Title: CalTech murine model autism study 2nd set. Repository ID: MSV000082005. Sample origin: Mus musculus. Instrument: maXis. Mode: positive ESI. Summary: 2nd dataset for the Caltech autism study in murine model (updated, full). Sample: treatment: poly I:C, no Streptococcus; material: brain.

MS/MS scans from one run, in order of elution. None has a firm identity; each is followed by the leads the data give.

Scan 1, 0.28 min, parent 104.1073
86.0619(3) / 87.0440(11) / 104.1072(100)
Best ion formula, uncertain: C5H14NO+. Possibly formed in the source.

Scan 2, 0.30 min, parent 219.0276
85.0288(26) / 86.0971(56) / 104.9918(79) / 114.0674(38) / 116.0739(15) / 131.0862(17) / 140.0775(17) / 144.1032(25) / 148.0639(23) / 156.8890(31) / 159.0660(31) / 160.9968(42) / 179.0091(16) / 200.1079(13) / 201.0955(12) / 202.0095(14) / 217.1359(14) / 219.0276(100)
Small ions: 85.0288 C4H5O2+.

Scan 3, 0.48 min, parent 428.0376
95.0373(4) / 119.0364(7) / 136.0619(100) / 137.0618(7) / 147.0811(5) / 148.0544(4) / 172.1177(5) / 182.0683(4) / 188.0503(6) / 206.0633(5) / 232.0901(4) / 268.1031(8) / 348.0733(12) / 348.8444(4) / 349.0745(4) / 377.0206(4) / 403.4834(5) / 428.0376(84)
Tentatively Adenosine 5'-diphosphate, Nc1ncnc2c1ncn2C1OC(COP(=O)(O)OP(=O)(O)O)C(O)C1O (C10H15N5O10P2, [M+H]+). (p = 0.69).
Chance of each structure for C10H15N5O10P2 [M+H]+: Adenosine 5'-diphosphate, Nc1ncnc2c1ncn2C1OC(COP(=O)(O)OP(=O)(O)O)C(O)C1O 0.69 | Nc1ncnc2c1ncn2C1OC(COP(=O)(O)O)C(O)(P(=O)(O)O)C1O 0.08 | Nc1ncnc2c1ncn2C1(P(=O)(O)OP(=O)(O)O)OC(CO)C(O)C1O 0.04 | Adenosine 3',5'-diphosphate, Nc1ncnc2c1ncn2C1OC(COP(=O)(O)O)C(OP(=O)(O)O)C1O 0.04 | other 0.15
Peaks: m/z 182.0683 C6H8N5O2+ | m/z 348.0733 C10H15N5O7P+ (HPO3 lost) | m/z 428.0376 C10H16N5O10P2+ (precursor)

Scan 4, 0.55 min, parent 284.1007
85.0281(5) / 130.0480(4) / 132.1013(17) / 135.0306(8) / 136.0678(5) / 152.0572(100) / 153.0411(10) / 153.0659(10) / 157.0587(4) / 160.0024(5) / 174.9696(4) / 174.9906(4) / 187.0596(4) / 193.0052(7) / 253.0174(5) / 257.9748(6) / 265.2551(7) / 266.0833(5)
Ion C10H14N5O5+, likely [M+H]+ of C10H13N5O5; structure open. (p = 0.84).
Peaks: m/z 85.0281 C4H5O2+ | m/z 135.0306 C5H3N4O+ | m/z 152.0572 C5H6N5O+ | m/z 153.0411 C5H5N4O2+ | m/z 153.0659 C7H9N2O2+

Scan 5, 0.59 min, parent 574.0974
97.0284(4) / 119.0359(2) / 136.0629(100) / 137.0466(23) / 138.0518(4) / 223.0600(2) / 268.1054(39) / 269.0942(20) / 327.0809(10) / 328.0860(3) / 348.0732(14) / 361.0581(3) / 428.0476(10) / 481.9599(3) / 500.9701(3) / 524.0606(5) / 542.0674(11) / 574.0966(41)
Ion C16H26N5O14P2+, likely [M+H]+ of C16H25N5O14P2; structure open. Class: Purine nucleotides. (p = 0.87).
Chance of each structure for C16H25N5O14P2 [M+H]+: Nc1ncnc2c1ncn2C1OC(COP(=O)(O)OP(=O)(O)C2OC(CO)C(O)C(O)C2O)C(O)C1O 0.30 | CC1OC(OP(=O)(O)OP(=O)(O)OCC2OC(n3cnc4c(N)ncnc43)C(O)C2O)C(O)C(O)C1O 0.08 | COC1OC(COP(=O)(O)OP(=O)(O)OCC2OC(n3cnc4c(N)ncnc43)C(O)C2O)C(O)C1O 0.08 | CC(OP(=O)(OCC1OC(n2cnc3c(N)ncnc32)C(O)C1O)OP(=O)(O)O)C(O)C(O)C(O)C=O 0.07 | other 0.47
Peaks: m/z 137.0466 C5H5N4O+ | m/z 524.0606 C15H20N5O12P2+ (CH6O2 lost) | m/z 542.0674 C15H22N5O13P2+ (CH4O lost) | m/z 574.0966 C16H26N5O14P2+ (precursor)

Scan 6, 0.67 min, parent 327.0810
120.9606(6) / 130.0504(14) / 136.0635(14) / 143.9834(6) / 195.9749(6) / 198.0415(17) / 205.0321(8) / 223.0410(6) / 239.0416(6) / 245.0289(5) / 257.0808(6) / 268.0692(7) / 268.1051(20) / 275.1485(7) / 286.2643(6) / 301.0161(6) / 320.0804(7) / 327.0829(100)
Best ion formula, uncertain: C11H16N2NaO8+. This ion alone may not settle the call.

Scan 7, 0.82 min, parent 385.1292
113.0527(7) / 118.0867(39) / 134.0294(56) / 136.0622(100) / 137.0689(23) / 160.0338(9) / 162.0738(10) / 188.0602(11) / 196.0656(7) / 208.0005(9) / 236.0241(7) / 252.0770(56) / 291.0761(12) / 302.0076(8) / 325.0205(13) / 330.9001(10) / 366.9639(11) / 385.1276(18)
Tentatively S-adenosylhomocysteine, Nc1ncnc2c1ncn2C1OC(CSCCC(N)C(=O)O)C(O)C1O (C14H20N6O5S, [M+H]+). Class: 5'-deoxyribonucleosides. (p = 0.58).
Chance of each structure for C14H20N6O5S [M+H]+: S-adenosylhomocysteine, Nc1ncnc2c1ncn2C1OC(CSCCC(N)C(=O)O)C(O)C1O 0.58 | Nc1ncnc2c1ncn2C1OC(CSCCC(N)OC=O)C(O)C1O 0.04 | Nc1ncnc2c1ncn2C1OC(C(S)CCC(N)C(=O)O)C(O)C1O 0.04 | other 0.34
Peaks: m/z 118.0867 C5H12NO2+ | m/z 188.0602 C5H10N5OS+ | m/z 236.0241 C8H6N5O2S+ | m/z 252.0770 C6H14N5O4S+ | m/z 291.0761 C9H15N4O5S+ (C5H6N2 lost) | m/z 385.1276 C14H21N6O5S+ (precursor)

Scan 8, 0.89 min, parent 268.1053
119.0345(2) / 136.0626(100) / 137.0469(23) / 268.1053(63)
[M+H]+ of C10H13N5O4, probably Adenosine, Nc1ncnc2c1ncn2C1OC(CO)C(O)C1O. (p = 0.84).
Chance of each structure for C10H13N5O4 [M+H]+: Adenosine, Nc1ncnc2c1ncn2C1OC(CO)C(O)C1O 0.84 | other 0.16
Peaks: m/z 136.0626 C5H6N5+ protonated adenine | m/z 137.0469 C5H5N4O+ | m/z 268.1053 C10H14N5O4+ (precursor)

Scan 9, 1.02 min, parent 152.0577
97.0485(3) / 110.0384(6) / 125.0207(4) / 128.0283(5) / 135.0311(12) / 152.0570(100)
Composition C5H6N5O+; not identified further.

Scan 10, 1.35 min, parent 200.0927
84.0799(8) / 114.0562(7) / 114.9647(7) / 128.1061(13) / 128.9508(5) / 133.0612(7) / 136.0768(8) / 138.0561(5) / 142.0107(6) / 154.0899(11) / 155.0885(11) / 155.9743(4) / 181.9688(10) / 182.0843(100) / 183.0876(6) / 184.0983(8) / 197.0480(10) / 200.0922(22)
Best ion formula, uncertain: C9H14NO4+. The call may need more than this one scan.

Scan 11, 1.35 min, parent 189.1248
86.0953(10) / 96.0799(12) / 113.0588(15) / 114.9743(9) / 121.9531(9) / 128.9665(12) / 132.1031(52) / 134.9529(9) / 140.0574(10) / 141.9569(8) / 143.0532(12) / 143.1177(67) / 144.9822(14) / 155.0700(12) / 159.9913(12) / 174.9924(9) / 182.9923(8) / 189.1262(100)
Small ions: 132.1031 C6H14NO2+. Candidate ion formulas, none certain: C8H17N2O3+, score 0.48. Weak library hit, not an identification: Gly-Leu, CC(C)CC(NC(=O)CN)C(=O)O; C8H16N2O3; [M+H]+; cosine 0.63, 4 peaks.

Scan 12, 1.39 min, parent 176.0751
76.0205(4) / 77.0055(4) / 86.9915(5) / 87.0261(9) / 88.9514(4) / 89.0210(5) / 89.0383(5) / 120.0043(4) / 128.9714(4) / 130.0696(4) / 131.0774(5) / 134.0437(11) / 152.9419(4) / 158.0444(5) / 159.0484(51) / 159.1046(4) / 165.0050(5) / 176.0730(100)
Losses from the precursor: NH3 to 159.0484. Candidate ion formulas, none certain: C7H14NO2S+, score 0.73. If right, neutral C7H13NO2S, [M+H]+. If C7H14NO2S+: fragment formulas: 159.0484 C7H11O2S+, 130.0696 C6H12NS+, 89.0383 C7H5+, 87.0261 C4H7S+, 86.9915 C3H3OS+, 77.0055 C2H5OS+.

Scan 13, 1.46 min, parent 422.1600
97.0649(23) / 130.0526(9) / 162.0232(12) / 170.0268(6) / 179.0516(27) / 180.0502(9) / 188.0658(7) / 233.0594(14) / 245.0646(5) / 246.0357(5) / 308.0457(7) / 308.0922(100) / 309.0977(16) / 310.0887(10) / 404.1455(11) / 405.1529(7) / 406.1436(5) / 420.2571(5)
Candidate ion formulas, none certain: C16H28N3O8S+, score 0.28.

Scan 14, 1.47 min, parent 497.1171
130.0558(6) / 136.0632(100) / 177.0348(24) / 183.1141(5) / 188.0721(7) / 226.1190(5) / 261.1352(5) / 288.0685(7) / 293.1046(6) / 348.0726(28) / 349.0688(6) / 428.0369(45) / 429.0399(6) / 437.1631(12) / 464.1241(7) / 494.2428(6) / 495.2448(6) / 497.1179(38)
Best ion formula, uncertain: C18H22N6O9P+. This scan alone may not settle the call. (p = 0.51).
Chance of each structure for C18H21N6O9P [M+H]+: 2-Amino-3-hydroxy-4-methylbenzoyl-AMP, Cc1ccc(C(=O)OP(=O)(O)OCC2OC(n3cnc4c(N)ncnc43)C(O)C2O)c(N)c1O 0.18 | Cc1ncc(COP(=O)(O)OC2C(CO)OC(n3cnc4c(N)ncnc43)C2O)c(C=O)c1O 0.03 | other 0.79
Peaks: m/z 188.0721 C11H10NO2+ | m/z 226.1190 C10H16N3O3+ | m/z 497.1179 C18H22N6O9P+ (precursor)

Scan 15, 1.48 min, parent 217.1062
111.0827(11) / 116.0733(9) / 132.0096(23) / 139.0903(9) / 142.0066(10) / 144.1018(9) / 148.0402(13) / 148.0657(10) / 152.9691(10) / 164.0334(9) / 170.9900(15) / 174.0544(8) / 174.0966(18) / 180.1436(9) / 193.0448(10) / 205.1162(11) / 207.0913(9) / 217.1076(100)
No annotation.

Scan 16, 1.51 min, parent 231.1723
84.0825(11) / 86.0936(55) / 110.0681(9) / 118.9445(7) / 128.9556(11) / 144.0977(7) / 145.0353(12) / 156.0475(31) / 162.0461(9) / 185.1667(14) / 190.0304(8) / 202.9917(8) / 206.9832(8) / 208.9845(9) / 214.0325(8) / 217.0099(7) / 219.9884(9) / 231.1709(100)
Best ion formula, uncertain: C11H23N2O3+. This scan alone may not settle the call.

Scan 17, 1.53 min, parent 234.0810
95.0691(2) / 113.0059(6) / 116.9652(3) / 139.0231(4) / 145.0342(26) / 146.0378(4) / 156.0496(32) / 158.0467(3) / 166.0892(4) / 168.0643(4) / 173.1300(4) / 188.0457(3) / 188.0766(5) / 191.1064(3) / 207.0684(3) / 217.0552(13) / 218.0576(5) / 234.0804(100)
Best ion formula, uncertain: C9H16NO4S+. The call may need more than this one scan. (p = 0.77).
Chance of each structure for C9H15NO4S [M+H]+: COC(=O)CCCC1NC(C(=O)O)CS1 (in silico) 0.08 | COC1COCCC12NC(C(=O)O)CS2 0.05 | COC(=O)CCC1(C)NC(C(=O)O)CS1 (in silico) 0.03 | other 0.84
Peaks: m/z 113.0059 C5H5OS+ | m/z 116.9652 C3HO3S+ | m/z 156.0496 C7H10NOS+ (C2H6O3 lost) | m/z 158.0467 C6H8NO4+ (C3H8S lost) | m/z 207.0684 C8H15O4S+ (HCN lost) | m/z 217.0552 C9H13O4S+ (NH3 lost) | m/z 234.0804 C9H16NO4S+ (precursor)

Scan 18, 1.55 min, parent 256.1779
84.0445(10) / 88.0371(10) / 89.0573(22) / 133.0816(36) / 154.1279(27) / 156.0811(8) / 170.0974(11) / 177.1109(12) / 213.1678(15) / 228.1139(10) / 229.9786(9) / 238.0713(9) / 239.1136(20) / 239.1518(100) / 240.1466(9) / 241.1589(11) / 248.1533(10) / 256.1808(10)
Losses from the precursor: NH3 to 239.1518.

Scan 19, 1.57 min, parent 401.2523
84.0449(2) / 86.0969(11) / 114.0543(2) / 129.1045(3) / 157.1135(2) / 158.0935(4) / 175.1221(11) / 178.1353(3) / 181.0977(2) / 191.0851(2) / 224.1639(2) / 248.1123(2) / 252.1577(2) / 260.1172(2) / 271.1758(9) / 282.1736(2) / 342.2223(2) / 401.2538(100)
Small ions: 86.0969 C5H12N+, 84.0449 C4H6NO+. Possible markers: 86.0969 (leucine or isoleucine immonium), 84.0449 (glutamate or glutamine fragment).

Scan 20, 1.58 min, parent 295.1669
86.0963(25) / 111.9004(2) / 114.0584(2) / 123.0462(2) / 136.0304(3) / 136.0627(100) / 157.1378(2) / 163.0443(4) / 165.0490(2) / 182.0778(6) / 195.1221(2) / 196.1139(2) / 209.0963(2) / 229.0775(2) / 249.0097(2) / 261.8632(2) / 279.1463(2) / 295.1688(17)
Best ion formula, uncertain: C15H23N2O4+. This scan alone may not settle the call. (p = 0.73).
Peaks: m/z 86.0963 C5H12N+ | m/z 136.0627 C7H8N2O+• | m/z 295.1688 C15H23N2O4+ (precursor)

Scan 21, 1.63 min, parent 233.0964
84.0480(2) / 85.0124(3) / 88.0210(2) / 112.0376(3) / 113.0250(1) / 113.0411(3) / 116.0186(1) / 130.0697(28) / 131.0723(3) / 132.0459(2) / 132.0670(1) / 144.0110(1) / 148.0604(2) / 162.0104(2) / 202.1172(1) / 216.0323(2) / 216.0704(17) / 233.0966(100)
Ion C9H17N2O3S+, likely [M+H]+ of C9H16N2O3S; structure open. Class: Carboxylic acids and derivatives. (p = 0.88).
Chance of each structure for C9H16N2O3S [M+H]+: C=CCCSCC(N)C(=O)NCC(=O)O (in silico) 0.06 | CC1(C)CSCC(C(=O)NCC(=O)O)N1 (in silico) 0.04 | other 0.90
Peaks: m/z 88.0210 C3H6NS+ | m/z 130.0697 C6H12NS+ | m/z 132.0459 C8H6NO+ | m/z 132.0670 C5H10NO3+ | m/z 144.0110 C5H6NO2S+ (C4H11NO lost) | m/z 216.0704 C9H14NO3S+ (NH3 lost) | m/z 233.0966 C9H17N2O3S+ (precursor)

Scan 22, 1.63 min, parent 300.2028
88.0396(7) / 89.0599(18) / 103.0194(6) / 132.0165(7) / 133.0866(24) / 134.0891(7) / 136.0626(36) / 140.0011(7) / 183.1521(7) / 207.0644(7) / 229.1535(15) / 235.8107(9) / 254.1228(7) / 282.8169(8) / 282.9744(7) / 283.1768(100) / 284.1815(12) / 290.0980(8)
Losses from the precursor: NH3 to 283.1768. Small ions: 89.0599 C4H9O2+, 88.0396 C3H6NO2+. Possible markers: 89.0599 (polyethylene glycol unit).

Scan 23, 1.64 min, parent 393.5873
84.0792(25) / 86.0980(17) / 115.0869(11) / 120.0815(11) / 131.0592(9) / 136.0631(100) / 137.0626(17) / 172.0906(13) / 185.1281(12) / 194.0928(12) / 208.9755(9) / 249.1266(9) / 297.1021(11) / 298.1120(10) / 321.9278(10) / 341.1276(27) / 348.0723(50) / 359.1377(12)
Small ions: 120.0815 C8H10N+, 115.0869 C5H11N2O+, 86.0980 C5H12N+. Possible markers: 86.0980 (leucine or isoleucine immonium).

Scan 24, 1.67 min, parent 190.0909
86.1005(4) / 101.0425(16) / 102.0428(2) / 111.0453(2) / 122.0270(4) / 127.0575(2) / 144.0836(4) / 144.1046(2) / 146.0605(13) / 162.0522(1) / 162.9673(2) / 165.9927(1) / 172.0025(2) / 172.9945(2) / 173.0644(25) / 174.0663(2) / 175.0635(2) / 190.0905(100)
Ion C8H16NO2S+, likely [M+H]+ of C8H15NO2S; structure open. This scan alone may not settle the call. (p = 0.81).
Peaks: m/z 101.0425 C5H9S+ (C3H7NO2 lost) | m/z 111.0453 C6H7O2+ (C2H9NS lost) | m/z 122.0270 C3H8NO2S+ (C5H8 lost) | m/z 127.0575 C7H11S+ (CH5NO2 lost) | m/z 144.0836 C7H14NS+ (CH2O2 lost) | m/z 173.0644 C8H13O2S+ (NH3 lost) | m/z 190.0905 C8H16NO2S+ (precursor)

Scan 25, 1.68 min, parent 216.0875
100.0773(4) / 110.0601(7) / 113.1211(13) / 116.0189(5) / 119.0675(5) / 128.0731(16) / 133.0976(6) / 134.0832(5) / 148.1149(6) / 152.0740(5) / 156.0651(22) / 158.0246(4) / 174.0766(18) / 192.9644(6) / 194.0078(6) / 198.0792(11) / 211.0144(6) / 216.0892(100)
Ion C9H14NO5+, likely [M+H]+ of C9H13NO5; structure open.
